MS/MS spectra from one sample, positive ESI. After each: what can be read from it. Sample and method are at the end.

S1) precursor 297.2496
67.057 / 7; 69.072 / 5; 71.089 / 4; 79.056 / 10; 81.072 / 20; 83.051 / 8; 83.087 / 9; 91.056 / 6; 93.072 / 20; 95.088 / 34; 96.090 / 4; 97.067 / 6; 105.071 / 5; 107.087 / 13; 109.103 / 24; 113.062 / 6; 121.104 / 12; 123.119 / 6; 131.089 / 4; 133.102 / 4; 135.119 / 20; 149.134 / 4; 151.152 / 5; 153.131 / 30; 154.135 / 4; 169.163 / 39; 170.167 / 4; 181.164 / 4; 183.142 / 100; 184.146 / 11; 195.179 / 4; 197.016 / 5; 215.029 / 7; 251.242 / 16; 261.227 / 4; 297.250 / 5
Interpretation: Mass differences fit CH2O2 to 251.242. Small ions: 83.087 C6H11+, 79.056 C6H7+, 69.072 C5H9+. RT = 424 s

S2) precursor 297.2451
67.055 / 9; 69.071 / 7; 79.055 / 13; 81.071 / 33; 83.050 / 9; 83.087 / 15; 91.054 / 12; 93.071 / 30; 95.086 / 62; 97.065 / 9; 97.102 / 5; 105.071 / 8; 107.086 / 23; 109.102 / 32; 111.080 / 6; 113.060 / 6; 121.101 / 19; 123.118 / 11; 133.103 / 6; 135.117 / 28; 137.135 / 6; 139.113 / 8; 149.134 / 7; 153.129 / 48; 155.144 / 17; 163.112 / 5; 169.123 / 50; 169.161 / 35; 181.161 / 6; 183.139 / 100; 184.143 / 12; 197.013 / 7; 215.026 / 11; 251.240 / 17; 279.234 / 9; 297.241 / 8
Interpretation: The ion is C18H33O3+. This scan alone may not settle the call. Confidence 0.97. RT = 422 s.
Fragment ions: 67.055 = C5H7+; 69.071 = C5H9+; 79.055 = C6H7+; 81.071 = C6H9+; 83.050 = C5H7O+; 83.087 = C6H11+; 91.054 = C7H7+; 93.071 = C7H9+; 95.086 = C7H11+; 97.065 = C6H9O+; 97.102 = C7H13+; 105.071 = C8H9+; 107.086 = C8H11+; 109.102 = C8H13+; 111.080 = C7H11O+; 113.060 = C6H9O2+; 121.101 = C9H13+; 123.118 = C9H15+; 133.103 = C10H13+; 135.117 = C10H15+; 137.135 = C10H17+; 139.113 = C9H15O+; 149.134 = C11H17+; 153.129 = C10H17O+; 155.144 = C10H19O+; 163.112 = C11H15O+; 169.123 = C10H17O2+; 169.161 = C11H21O+; 183.139 = C11H19O2+; 251.240 = C17H31O+ loss of CH2O2; 279.234 = C18H31O2+ loss of H2O; 297.241 = precursor

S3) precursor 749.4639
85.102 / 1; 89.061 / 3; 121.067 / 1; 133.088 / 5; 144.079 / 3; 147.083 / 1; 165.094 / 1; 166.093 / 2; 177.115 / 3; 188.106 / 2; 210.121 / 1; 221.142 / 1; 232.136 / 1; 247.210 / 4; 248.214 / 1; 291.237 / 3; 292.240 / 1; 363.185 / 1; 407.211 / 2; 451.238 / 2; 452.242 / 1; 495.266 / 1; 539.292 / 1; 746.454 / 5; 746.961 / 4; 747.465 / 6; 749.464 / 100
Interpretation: Small ions: 89.061 C4H9O2+, 85.102 C6H13+. RT = 413 s

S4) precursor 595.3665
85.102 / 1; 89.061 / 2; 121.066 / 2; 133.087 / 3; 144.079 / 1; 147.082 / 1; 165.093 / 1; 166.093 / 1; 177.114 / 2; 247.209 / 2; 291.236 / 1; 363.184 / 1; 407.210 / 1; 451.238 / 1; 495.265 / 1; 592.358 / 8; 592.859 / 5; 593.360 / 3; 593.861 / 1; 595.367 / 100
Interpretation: Small ions: 89.061 C4H9O2+, 85.102 C6H13+. RT = 419 s

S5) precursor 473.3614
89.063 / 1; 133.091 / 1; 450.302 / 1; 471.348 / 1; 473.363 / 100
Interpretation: Ion formula probably C30H49O4+. This scan alone may not settle the call. RT = 442 s

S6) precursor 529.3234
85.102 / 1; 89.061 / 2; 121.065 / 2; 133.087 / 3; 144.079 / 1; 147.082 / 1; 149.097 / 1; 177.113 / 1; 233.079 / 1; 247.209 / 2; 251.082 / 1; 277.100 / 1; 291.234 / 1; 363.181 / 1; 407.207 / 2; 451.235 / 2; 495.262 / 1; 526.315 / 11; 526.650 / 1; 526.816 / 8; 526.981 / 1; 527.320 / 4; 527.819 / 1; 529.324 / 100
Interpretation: Ion formula probably C26H51NaO7P+. This ion alone may not settle the call. RT = 421 s

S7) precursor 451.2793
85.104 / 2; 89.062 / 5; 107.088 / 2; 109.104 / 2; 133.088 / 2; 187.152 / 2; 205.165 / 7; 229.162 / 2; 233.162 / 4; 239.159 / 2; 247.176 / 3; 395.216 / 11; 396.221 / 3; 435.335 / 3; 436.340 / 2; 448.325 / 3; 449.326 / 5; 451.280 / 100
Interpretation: Mass differences fit C4H8 to 395.216. Small ions: 89.062 C4H9O2+. RT = 470 s

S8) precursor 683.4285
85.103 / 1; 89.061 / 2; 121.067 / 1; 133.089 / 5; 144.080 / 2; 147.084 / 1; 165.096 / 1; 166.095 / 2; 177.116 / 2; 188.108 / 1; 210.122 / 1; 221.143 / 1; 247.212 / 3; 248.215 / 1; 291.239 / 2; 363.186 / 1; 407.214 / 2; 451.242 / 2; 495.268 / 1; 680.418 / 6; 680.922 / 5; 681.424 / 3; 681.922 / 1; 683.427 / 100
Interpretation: Small ions: 89.061 C4H9O2+, 85.103 C6H13+. RT = 414 s

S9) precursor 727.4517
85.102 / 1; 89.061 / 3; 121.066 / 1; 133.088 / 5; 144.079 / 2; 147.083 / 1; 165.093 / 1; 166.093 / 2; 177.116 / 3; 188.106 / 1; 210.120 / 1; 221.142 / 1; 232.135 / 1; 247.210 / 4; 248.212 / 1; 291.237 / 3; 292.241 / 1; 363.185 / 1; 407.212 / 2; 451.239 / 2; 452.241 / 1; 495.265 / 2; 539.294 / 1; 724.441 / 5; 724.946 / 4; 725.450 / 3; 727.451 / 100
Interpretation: Small ions: 89.061 C4H9O2+, 85.102 C6H13+. RT = 413 s

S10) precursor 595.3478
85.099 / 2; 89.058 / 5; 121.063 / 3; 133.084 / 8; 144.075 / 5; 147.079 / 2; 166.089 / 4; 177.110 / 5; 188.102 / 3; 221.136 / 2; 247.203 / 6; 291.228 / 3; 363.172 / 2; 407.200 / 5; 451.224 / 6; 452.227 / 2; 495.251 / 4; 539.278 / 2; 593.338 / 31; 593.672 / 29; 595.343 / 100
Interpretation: Small ions: 144.075 C5H10N3O2+, 89.058 C4H9O2+. RT = 410 s

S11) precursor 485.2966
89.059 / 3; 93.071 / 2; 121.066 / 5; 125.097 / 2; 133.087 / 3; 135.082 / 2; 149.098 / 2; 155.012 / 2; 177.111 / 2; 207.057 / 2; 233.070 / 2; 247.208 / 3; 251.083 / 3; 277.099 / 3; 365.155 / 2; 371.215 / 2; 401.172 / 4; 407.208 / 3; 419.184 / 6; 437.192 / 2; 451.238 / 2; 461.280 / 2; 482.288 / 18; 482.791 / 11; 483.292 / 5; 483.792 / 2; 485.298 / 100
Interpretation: Small ions: 93.071 C7H9+, 89.059 C4H9O2+. RT = 423 s

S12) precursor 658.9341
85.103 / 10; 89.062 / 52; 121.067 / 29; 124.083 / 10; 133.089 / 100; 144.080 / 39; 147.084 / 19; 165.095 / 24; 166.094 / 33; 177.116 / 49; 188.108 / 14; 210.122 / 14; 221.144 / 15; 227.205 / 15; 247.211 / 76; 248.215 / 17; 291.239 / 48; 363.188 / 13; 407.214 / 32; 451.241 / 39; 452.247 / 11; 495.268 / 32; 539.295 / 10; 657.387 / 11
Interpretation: Small ions: 89.062 C4H9O2+, 85.103 C6H13+. RT = 418 s

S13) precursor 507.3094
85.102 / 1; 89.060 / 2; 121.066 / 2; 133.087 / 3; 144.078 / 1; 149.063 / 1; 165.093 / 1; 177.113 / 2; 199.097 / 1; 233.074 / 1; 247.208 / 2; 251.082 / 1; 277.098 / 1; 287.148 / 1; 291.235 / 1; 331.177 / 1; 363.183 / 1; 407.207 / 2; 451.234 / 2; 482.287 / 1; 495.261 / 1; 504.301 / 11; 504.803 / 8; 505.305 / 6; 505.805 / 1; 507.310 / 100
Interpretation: Small ions: 89.060 C4H9O2+, 85.102 C6H13+. RT = 421 s

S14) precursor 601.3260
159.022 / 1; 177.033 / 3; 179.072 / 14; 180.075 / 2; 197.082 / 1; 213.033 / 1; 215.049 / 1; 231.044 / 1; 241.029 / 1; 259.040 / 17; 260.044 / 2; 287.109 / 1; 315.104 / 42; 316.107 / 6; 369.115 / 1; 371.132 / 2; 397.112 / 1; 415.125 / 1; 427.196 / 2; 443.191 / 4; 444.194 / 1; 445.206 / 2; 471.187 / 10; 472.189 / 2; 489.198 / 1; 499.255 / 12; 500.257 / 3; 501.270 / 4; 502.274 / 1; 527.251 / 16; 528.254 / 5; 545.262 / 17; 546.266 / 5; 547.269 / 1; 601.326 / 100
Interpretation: Mass differences fit C4H8 to 545.262. Tentative formulas, best first: C30H49O12+, score 0.11. RT = 493 s

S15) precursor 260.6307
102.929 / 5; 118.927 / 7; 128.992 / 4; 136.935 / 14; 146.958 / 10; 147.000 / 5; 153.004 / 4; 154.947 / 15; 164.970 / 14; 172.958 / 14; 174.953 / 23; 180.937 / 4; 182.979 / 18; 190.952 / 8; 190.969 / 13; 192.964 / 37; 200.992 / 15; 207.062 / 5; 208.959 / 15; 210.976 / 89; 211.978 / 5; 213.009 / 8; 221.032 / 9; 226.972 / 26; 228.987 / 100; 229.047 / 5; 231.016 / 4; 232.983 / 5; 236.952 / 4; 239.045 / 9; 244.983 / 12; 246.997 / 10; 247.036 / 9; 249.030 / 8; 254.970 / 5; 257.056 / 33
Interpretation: Likely inorganic or metal-containing ion. Confidence 0.80. RT = 449 s

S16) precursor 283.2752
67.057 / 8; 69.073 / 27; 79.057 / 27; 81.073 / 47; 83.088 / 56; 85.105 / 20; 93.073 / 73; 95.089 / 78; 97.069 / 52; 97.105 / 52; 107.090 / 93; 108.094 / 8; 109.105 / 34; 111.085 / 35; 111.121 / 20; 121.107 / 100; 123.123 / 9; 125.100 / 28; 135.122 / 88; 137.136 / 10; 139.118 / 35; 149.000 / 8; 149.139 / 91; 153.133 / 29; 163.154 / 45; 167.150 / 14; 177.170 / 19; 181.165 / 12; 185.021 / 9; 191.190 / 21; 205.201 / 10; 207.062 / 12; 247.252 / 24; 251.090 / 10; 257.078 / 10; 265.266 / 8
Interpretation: Mass differences fit 2 H2O to 247.252. RT = 429 s

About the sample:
Sample origin: Homo sapiens
Instrument: impact
Study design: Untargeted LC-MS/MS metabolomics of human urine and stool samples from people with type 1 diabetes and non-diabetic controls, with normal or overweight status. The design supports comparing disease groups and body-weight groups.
Material: Stool
Method: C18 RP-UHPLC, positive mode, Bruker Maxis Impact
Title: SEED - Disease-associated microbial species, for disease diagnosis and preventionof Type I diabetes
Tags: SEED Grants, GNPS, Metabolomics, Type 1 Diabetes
